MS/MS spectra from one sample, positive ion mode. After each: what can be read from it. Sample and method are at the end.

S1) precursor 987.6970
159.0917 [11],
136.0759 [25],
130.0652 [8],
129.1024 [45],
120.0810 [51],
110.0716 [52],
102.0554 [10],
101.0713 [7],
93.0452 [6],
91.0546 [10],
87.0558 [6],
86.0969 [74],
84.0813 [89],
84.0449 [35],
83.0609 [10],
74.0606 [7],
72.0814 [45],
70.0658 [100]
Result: Low-mass fragments fit 159.0917 C10H11N2+, 136.0759 C8H10NO+, 130.0652 C9H8N+, 129.1024 C6H13N2O+, 120.0810 C8H10N+, 110.0716 C5H8N3+, 102.0554 C4H8NO2+, 101.0713 C4H9N2O+, 93.0452 C5H5N2+, 91.0546 C7H7+, 87.0558 C3H7N2O+, 86.0969 C5H12N+, 84.0813 C5H10N+, 84.0449 C4H6NO+, 83.0609 C4H7N2+, 74.0606 C3H8NO+, 72.0814 C4H10N+, 70.0658 C4H8N+. Commonly read as 136.0759 (tyrosine immonium), 120.0810 (phenylalanine immonium), 110.0716 (histidine immonium), though other structures fit. No formula scored well. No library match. tR 149 s.

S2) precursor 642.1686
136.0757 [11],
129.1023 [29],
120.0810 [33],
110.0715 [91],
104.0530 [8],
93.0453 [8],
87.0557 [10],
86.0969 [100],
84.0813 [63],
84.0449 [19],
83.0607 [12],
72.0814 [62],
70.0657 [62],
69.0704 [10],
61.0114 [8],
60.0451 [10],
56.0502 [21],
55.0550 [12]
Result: Tentative composition C31H34Cl2N5O4S+. Estimated probability 0.78. tR 153 s.
Peaks: 136.0757 C8H10NO+; 129.1023 C6H13N2O+; 120.0810 C8H10N+; 110.0715 C5H8N3+; 104.0530 C4H10NS+; 93.0453 C5H5N2+; 87.0557 C3H7N2O+; 86.0969 C5H12N+; 84.0813 C5H10N+; 84.0449 C4H6NO+; 83.0607 C4H7N2+; 72.0814 C4H10N+; 70.0657 C4H8N+; 69.0704 C5H9+; 61.0114 C2H5S+; 60.0451 C2H6NO+; 56.0502 C3H6N+; 55.0550 C4H7+

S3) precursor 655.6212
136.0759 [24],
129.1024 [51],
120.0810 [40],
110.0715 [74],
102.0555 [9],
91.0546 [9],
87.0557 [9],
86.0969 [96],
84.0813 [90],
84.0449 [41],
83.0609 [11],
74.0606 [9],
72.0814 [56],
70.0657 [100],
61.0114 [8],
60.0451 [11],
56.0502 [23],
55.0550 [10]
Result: Low-mass fragments fit 136.0759 C8H10NO+, 120.0810 C8H10N+, 110.0715 C5H8N3+, 102.0555 C4H8NO2+, 91.0546 C7H7+, 87.0557 C3H7N2O+, 86.0969 C5H12N+, 84.0813 C5H10N+, 84.0449 C4H6NO+, 83.0609 C4H7N2+, 74.0606 C3H8NO+, 72.0814 C4H10N+, 70.0657 C4H8N+, 60.0451 C2H6NO+, 56.0502 C3H6N+, 55.0550 C4H7+. Commonly read as 136.0759 (tyrosine immonium), 120.0810 (phenylalanine immonium), 110.0715 (histidine immonium), though other structures fit. No formula scored well. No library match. tR 154 s.

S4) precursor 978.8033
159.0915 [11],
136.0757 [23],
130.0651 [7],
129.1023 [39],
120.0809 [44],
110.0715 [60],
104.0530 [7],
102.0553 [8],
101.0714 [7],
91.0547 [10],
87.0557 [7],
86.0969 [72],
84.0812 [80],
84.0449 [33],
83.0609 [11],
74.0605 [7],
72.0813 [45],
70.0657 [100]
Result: Low-mass fragments fit 159.0915 C10H11N2+, 130.0651 C9H8N+, 120.0809 C8H10N+, 110.0715 C5H8N3+, 102.0553 C4H8NO2+, 101.0714 C4H9N2O+, 91.0547 C7H7+, 87.0557 C3H7N2O+, 86.0969 C5H12N+, 84.0812 C5H10N+, 84.0449 C4H6NO+, 83.0609 C4H7N2+, 74.0605 C3H8NO+, 72.0813 C4H10N+, 70.0657 C4H8N+. Commonly read as 120.0809 (phenylalanine immonium), 110.0715 (histidine immonium), 84.0812 (lysine or pipecolate immonium), though other structures fit. No formula scored well. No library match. tR 155 s.

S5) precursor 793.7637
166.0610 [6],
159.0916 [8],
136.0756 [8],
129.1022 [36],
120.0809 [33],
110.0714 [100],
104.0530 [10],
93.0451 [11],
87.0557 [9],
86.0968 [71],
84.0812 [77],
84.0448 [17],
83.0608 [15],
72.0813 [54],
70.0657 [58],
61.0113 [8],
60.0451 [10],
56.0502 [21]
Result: Low-mass fragments fit 159.0916 C10H11N2+, 120.0809 C8H10N+, 110.0714 C5H8N3+, 93.0451 C5H5N2+, 87.0557 C3H7N2O+, 86.0968 C5H12N+, 84.0812 C5H10N+, 84.0448 C4H6NO+, 83.0608 C4H7N2+, 72.0813 C4H10N+, 70.0657 C4H8N+, 60.0451 C2H6NO+, 56.0502 C3H6N+. Commonly read as 120.0809 (phenylalanine immonium), 110.0714 (histidine immonium), 86.0968 (leucine or isoleucine immonium), though other structures fit. No formula scored well. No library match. tR 156 s.

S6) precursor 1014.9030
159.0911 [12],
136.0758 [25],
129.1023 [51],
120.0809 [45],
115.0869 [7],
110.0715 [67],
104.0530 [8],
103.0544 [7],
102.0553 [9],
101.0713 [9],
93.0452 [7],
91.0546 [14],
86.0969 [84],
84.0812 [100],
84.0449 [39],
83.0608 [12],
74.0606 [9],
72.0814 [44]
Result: Low-mass fragments fit 120.0809 C8H10N+, 115.0869 C5H11N2O+, 110.0715 C5H8N3+, 103.0544 C8H7+, 102.0553 C4H8NO2+, 101.0713 C4H9N2O+, 93.0452 C5H5N2+, 91.0546 C7H7+, 86.0969 C5H12N+, 84.0812 C5H10N+, 84.0449 C4H6NO+, 83.0608 C4H7N2+, 74.0606 C3H8NO+, 72.0814 C4H10N+. Commonly read as 120.0809 (phenylalanine immonium), 110.0715 (histidine immonium), 84.0812 (lysine or pipecolate immonium), though other structures fit. No formula scored well. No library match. tR 156 s.

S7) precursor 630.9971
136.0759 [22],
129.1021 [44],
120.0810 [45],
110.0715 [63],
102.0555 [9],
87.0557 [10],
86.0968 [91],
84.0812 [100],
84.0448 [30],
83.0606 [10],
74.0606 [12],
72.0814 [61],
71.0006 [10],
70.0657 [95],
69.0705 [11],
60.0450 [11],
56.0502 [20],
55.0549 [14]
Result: Low-mass fragments fit 136.0759 C8H10NO+, 120.0810 C8H10N+, 110.0715 C5H8N3+, 102.0555 C4H8NO2+, 87.0557 C3H7N2O+, 86.0968 C5H12N+, 84.0812 C5H10N+, 84.0448 C4H6NO+, 83.0606 C4H7N2+, 74.0606 C3H8NO+, 72.0814 C4H10N+, 70.0657 C4H8N+, 69.0705 C5H9+, 60.0450 C2H6NO+, 56.0502 C3H6N+, 55.0549 C4H7+. Commonly read as 136.0759 (tyrosine immonium), 120.0810 (phenylalanine immonium), 110.0715 (histidine immonium), though other structures fit. No formula scored well. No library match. tR 157 s.

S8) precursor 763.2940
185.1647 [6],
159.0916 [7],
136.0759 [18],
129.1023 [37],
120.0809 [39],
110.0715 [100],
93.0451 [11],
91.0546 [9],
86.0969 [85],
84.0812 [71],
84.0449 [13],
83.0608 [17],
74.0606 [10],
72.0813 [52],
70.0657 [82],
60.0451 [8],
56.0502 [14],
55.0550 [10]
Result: Low-mass fragments fit 159.0916 C10H11N2+, 136.0759 C8H10NO+, 120.0809 C8H10N+, 110.0715 C5H8N3+, 93.0451 C5H5N2+, 91.0546 C7H7+, 86.0969 C5H12N+, 84.0812 C5H10N+, 84.0449 C4H6NO+, 83.0608 C4H7N2+, 74.0606 C3H8NO+, 72.0813 C4H10N+, 70.0657 C4H8N+, 60.0451 C2H6NO+, 56.0502 C3H6N+, 55.0550 C4H7+. Commonly read as 136.0759 (tyrosine immonium), 120.0809 (phenylalanine immonium), 110.0715 (histidine immonium), though other structures fit. No formula scored well. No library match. tR 158 s.

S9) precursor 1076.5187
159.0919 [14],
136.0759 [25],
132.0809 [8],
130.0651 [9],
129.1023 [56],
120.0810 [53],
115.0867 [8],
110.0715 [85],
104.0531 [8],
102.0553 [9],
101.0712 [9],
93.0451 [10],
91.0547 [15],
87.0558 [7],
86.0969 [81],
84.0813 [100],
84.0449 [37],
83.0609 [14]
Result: Low-mass fragments fit 159.0919 C10H11N2+, 136.0759 C8H10NO+, 132.0809 C9H10N+, 130.0651 C9H8N+, 120.0810 C8H10N+, 115.0867 C5H11N2O+, 110.0715 C5H8N3+, 102.0553 C4H8NO2+, 101.0712 C4H9N2O+, 93.0451 C5H5N2+, 91.0547 C7H7+, 87.0558 C3H7N2O+, 86.0969 C5H12N+, 84.0813 C5H10N+, 84.0449 C4H6NO+, 83.0609 C4H7N2+. Commonly read as 136.0759 (tyrosine immonium), 120.0810 (phenylalanine immonium), 110.0715 (histidine immonium), though other structures fit. No formula scored well. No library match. tR 159 s.

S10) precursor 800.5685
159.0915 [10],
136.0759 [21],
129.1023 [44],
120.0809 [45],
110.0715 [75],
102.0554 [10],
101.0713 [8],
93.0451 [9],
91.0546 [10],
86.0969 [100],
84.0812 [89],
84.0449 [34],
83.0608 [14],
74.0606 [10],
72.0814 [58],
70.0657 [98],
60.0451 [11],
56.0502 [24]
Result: Low-mass fragments fit 159.0915 C10H11N2+, 136.0759 C8H10NO+, 120.0809 C8H10N+, 110.0715 C5H8N3+, 102.0554 C4H8NO2+, 101.0713 C4H9N2O+, 93.0451 C5H5N2+, 91.0546 C7H7+, 86.0969 C5H12N+, 84.0812 C5H10N+, 84.0449 C4H6NO+, 83.0608 C4H7N2+, 74.0606 C3H8NO+, 72.0814 C4H10N+, 70.0657 C4H8N+, 60.0451 C2H6NO+, 56.0502 C3H6N+. Commonly read as 136.0759 (tyrosine immonium), 120.0809 (phenylalanine immonium), 110.0715 (histidine immonium), though other structures fit. No formula scored well. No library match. tR 160 s.

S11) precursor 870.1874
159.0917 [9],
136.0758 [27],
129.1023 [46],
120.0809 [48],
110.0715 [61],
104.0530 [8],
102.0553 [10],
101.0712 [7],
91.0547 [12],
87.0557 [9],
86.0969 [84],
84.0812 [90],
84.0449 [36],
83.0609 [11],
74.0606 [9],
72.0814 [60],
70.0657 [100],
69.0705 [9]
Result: Low-mass fragments fit 159.0917 C10H11N2+, 120.0809 C8H10N+, 110.0715 C5H8N3+, 102.0553 C4H8NO2+, 101.0712 C4H9N2O+, 91.0547 C7H7+, 87.0557 C3H7N2O+, 86.0969 C5H12N+, 84.0812 C5H10N+, 84.0449 C4H6NO+, 83.0609 C4H7N2+, 74.0606 C3H8NO+, 72.0814 C4H10N+, 70.0657 C4H8N+, 69.0705 C5H9+. Commonly read as 120.0809 (phenylalanine immonium), 110.0715 (histidine immonium), 84.0812 (lysine or pipecolate immonium), though other structures fit. No formula scored well. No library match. tR 162 s.

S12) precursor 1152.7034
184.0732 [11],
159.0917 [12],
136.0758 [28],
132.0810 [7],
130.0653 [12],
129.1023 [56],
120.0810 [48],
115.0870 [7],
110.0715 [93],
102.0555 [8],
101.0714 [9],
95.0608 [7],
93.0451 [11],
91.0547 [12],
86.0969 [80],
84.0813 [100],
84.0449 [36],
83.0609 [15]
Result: Low-mass fragments fit 159.0917 C10H11N2+, 132.0810 C9H10N+, 130.0653 C9H8N+, 120.0810 C8H10N+, 115.0870 C5H11N2O+, 110.0715 C5H8N3+, 102.0555 C4H8NO2+, 101.0714 C4H9N2O+, 95.0608 C5H7N2+, 93.0451 C5H5N2+, 91.0547 C7H7+, 86.0969 C5H12N+, 84.0813 C5H10N+, 84.0449 C4H6NO+, 83.0609 C4H7N2+. Commonly read as 120.0810 (phenylalanine immonium), 110.0715 (histidine immonium), 84.0813 (lysine or pipecolate immonium), though other structures fit. No formula scored well. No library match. tR 163 s.

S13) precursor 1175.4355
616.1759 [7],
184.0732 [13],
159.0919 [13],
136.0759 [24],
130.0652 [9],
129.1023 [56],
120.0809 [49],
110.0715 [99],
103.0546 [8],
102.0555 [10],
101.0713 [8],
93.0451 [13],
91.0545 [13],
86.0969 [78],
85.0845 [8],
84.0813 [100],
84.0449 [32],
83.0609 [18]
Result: Low-mass fragments fit 159.0919 C10H11N2+, 136.0759 C8H10NO+, 130.0652 C9H8N+, 120.0809 C8H10N+, 110.0715 C5H8N3+, 103.0546 C8H7+, 102.0555 C4H8NO2+, 101.0713 C4H9N2O+, 93.0451 C5H5N2+, 91.0545 C7H7+, 86.0969 C5H12N+, 84.0813 C5H10N+, 84.0449 C4H6NO+, 83.0609 C4H7N2+. Commonly read as 136.0759 (tyrosine immonium), 120.0809 (phenylalanine immonium), 110.0715 (histidine immonium), though other structures fit. No formula scored well. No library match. tR 164 s.

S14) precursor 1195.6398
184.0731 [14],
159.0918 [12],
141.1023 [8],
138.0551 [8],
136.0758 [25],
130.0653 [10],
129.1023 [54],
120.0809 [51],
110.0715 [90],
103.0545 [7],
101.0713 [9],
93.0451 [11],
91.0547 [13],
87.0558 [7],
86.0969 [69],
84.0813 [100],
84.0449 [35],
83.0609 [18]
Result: Low-mass fragments fit 159.0918 C10H11N2+, 130.0653 C9H8N+, 120.0809 C8H10N+, 110.0715 C5H8N3+, 103.0545 C8H7+, 101.0713 C4H9N2O+, 93.0451 C5H5N2+, 91.0547 C7H7+, 87.0558 C3H7N2O+, 86.0969 C5H12N+, 84.0813 C5H10N+, 84.0449 C4H6NO+, 83.0609 C4H7N2+. Commonly read as 120.0809 (phenylalanine immonium), 110.0715 (histidine immonium), 84.0813 (lysine or pipecolate immonium), though other structures fit. No formula scored well. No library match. tR 164 s.

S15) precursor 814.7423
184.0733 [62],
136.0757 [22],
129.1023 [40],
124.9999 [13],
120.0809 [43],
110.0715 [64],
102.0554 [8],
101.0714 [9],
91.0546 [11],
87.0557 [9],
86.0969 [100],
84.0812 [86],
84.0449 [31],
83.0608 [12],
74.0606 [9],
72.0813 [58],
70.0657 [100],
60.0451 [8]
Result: Low-mass fragments fit 120.0809 C8H10N+, 110.0715 C5H8N3+, 102.0554 C4H8NO2+, 101.0714 C4H9N2O+, 91.0546 C7H7+, 87.0557 C3H7N2O+, 86.0969 C5H12N+, 84.0812 C5H10N+, 84.0449 C4H6NO+, 83.0608 C4H7N2+, 74.0606 C3H8NO+, 72.0813 C4H10N+, 70.0657 C4H8N+, 60.0451 C2H6NO+. Commonly read as 120.0809 (phenylalanine immonium), 110.0715 (histidine immonium), 84.0812 (lysine or pipecolate immonium), though other structures fit. No formula scored well. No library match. tR 165 s.

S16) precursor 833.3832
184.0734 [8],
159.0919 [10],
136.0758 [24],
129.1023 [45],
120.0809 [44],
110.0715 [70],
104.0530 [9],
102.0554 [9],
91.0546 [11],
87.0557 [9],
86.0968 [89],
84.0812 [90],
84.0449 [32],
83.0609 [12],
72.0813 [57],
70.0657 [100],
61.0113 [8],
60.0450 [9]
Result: Low-mass fragments fit 159.0919 C10H11N2+, 120.0809 C8H10N+, 110.0715 C5H8N3+, 102.0554 C4H8NO2+, 91.0546 C7H7+, 87.0557 C3H7N2O+, 86.0968 C5H12N+, 84.0812 C5H10N+, 84.0449 C4H6NO+, 83.0609 C4H7N2+, 72.0813 C4H10N+, 70.0657 C4H8N+, 60.0450 C2H6NO+. Commonly read as 120.0809 (phenylalanine immonium), 110.0715 (histidine immonium), 84.0812 (lysine or pipecolate immonium), though other structures fit. No formula scored well. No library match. tR 165 s.

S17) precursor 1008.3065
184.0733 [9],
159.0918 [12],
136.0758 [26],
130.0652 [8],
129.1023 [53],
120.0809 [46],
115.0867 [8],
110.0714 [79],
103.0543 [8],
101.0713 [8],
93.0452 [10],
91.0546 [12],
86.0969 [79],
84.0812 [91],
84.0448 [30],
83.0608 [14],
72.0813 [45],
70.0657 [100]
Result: Low-mass fragments fit 159.0918 C10H11N2+, 130.0652 C9H8N+, 120.0809 C8H10N+, 115.0867 C5H11N2O+, 110.0714 C5H8N3+, 103.0543 C8H7+, 101.0713 C4H9N2O+, 93.0452 C5H5N2+, 91.0546 C7H7+, 86.0969 C5H12N+, 84.0812 C5H10N+, 84.0448 C4H6NO+, 83.0608 C4H7N2+, 72.0813 C4H10N+, 70.0657 C4H8N+. Commonly read as 120.0809 (phenylalanine immonium), 110.0714 (histidine immonium), 84.0812 (lysine or pipecolate immonium), though other structures fit. No formula scored well. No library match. tR 166 s.

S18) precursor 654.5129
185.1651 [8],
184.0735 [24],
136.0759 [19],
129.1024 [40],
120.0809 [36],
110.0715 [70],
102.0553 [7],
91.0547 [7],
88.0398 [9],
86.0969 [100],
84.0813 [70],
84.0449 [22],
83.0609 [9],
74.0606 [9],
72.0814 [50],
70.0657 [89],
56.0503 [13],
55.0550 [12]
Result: Low-mass fragments fit 136.0759 C8H10NO+, 129.1024 C6H13N2O+, 120.0809 C8H10N+, 110.0715 C5H8N3+, 102.0553 C4H8NO2+, 91.0547 C7H7+, 88.0398 C3H6NO2+, 86.0969 C5H12N+, 84.0813 C5H10N+, 84.0449 C4H6NO+, 83.0609 C4H7N2+, 74.0606 C3H8NO+, 72.0814 C4H10N+, 70.0657 C4H8N+, 56.0503 C3H6N+, 55.0550 C4H7+. Commonly read as 136.0759 (tyrosine immonium), 120.0809 (phenylalanine immonium), 110.0715 (histidine immonium), though other structures fit. No formula scored well. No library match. tR 168 s.

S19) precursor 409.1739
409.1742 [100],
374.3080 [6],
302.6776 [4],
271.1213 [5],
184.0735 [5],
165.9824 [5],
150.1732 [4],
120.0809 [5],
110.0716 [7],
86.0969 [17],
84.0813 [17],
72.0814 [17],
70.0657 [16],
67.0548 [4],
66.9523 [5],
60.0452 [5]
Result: Low-mass fragments fit 120.0809 C8H10N+, 110.0716 C5H8N3+, 86.0969 C5H12N+, 84.0813 C5H10N+, 72.0814 C4H10N+, 70.0657 C4H8N+, 67.0548 C5H7+, 60.0452 C2H6NO+. Commonly read as 120.0809 (phenylalanine immonium), 110.0716 (histidine immonium), 84.0813 (lysine or pipecolate immonium), though other structures fit. Tentative formulas, best first: C19H26KN6O2+ 0.22. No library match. tR 169 s.

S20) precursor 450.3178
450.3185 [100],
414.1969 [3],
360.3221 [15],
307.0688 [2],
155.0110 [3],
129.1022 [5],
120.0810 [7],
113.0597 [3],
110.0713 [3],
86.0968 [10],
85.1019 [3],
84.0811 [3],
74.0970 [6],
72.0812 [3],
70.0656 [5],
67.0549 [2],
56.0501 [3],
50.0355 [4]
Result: Low-mass fragments fit 120.0810 C8H10N+, 110.0713 C5H8N3+, 86.0968 C5H12N+, 85.1019 C6H13+, 84.0811 C5H10N+, 74.0970 C4H12N+, 72.0812 C4H10N+, 70.0656 C4H8N+, 67.0549 C5H7+, 56.0501 C3H6N+. Commonly read as 120.0810 (phenylalanine immonium), 110.0713 (histidine immonium), 86.0968 (leucine or isoleucine immonium), though other structures fit. No formula scored well. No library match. tR 188 s.

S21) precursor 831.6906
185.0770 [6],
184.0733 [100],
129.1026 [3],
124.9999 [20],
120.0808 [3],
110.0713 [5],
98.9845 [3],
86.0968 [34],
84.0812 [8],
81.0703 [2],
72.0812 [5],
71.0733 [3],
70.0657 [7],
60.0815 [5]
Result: Low-mass fragments fit 86.0968 C5H12N+, 84.0812 C5H10N+, 70.0657 C4H8N+. No formula scored well. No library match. tR 193 s.

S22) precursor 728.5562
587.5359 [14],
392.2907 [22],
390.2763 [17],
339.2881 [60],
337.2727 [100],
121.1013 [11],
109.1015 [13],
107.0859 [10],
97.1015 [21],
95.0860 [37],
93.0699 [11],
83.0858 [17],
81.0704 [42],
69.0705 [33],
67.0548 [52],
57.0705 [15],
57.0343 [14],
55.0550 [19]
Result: Ion C41H79NO7P+, likely [M+H]+ of C41H78NO7P; structure open. Likely class: Glycerophospholipids. Estimated probability 0.94. tR 288 s.
Peaks: 390.2763 C20H41NO4P+; 121.1013 C9H13+; 109.1015 C8H13+; 107.0859 C8H11+; 97.1015 C7H13+; 95.0860 C7H11+; 93.0699 C7H9+; 83.0858 C6H11+; 81.0704 C6H9+; 69.0705 C5H9+; 67.0548 C5H7+; 57.0705 C4H9+; 57.0343 C3H5O+; 55.0550 C4H7+

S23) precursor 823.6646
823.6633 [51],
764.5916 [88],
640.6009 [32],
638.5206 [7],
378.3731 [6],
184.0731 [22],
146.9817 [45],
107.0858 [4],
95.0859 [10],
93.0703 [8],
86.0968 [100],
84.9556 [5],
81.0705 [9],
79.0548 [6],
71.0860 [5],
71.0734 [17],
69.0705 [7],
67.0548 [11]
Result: Low-mass fragments fit 95.0859 C7H11+, 93.0703 C7H9+, 86.0968 C5H12N+, 81.0705 C6H9+, 79.0548 C6H7+, 71.0860 C5H11+, 69.0705 C5H9+, 67.0548 C5H7+. No formula scored well. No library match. tR 335 s.

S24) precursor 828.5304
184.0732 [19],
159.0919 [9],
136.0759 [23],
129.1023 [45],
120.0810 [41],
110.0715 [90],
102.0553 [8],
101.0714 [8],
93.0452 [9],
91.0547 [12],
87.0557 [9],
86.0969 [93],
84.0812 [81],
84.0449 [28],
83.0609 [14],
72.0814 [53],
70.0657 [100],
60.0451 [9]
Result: Low-mass fragments fit 159.0919 C10H11N2+, 136.0759 C8H10NO+, 120.0810 C8H10N+, 110.0715 C5H8N3+, 102.0553 C4H8NO2+, 101.0714 C4H9N2O+, 93.0452 C5H5N2+, 91.0547 C7H7+, 87.0557 C3H7N2O+, 86.0969 C5H12N+, 84.0812 C5H10N+, 84.0449 C4H6NO+, 83.0609 C4H7N2+, 72.0814 C4H10N+, 70.0657 C4H8N+, 60.0451 C2H6NO+. Commonly read as 136.0759 (tyrosine immonium), 120.0810 (phenylalanine immonium), 110.0715 (histidine immonium), though other structures fit. No formula scored well. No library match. tR 347 s.

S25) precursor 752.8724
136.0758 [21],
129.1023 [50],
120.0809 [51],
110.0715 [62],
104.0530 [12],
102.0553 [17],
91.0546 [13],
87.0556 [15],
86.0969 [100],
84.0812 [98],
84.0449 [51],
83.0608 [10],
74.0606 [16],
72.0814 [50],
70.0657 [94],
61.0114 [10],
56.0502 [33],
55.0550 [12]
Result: Low-mass fragments fit 120.0809 C8H10N+, 110.0715 C5H8N3+, 102.0553 C4H8NO2+, 91.0546 C7H7+, 87.0556 C3H7N2O+, 86.0969 C5H12N+, 84.0812 C5H10N+, 84.0449 C4H6NO+, 83.0608 C4H7N2+, 74.0606 C3H8NO+, 72.0814 C4H10N+, 70.0657 C4H8N+, 56.0502 C3H6N+, 55.0550 C4H7+. Commonly read as 120.0809 (phenylalanine immonium), 110.0715 (histidine immonium), 84.0812 (lysine or pipecolate immonium), though other structures fit. No formula scored well. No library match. tR 348 s.

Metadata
Instrument: Q Exactive Plus
Method: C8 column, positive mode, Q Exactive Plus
Run type: blank
Project: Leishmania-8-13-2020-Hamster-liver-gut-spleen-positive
